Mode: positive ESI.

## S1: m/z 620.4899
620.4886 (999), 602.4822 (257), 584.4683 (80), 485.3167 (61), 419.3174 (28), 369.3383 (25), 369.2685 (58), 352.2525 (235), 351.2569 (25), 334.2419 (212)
Mass differences fit H2O to 602.4822, 2 H2O to 584.4683. No confident formula. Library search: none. RT 4.7 min.

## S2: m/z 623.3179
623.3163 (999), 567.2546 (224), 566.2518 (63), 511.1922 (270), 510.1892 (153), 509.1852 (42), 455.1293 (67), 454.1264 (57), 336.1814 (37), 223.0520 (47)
Mass differences fit C4H8 to 567.2546. Best ion formula, uncertain: C33H51O7P2+. What was isolated is the M+2 isotope of that ion. RT 4.7 min.

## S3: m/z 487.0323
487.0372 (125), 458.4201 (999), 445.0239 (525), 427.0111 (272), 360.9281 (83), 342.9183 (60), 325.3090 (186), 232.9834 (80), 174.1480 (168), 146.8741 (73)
Mass differences fit C2H2O to 445.0239, C2H4O2 to 427.0111. No confident formula. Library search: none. RT 5.2 min.

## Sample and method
Species: Mus musculus
Run details: method: QTOF positive mode; material: plasma; treatment: western diet (maternal); time: 10.3 months of age
Dataset: Metabolomics Workbench ST000779 - GNPS - Lipidomics pilot project for mice exposure to bisphenol A and high fat diets
Repository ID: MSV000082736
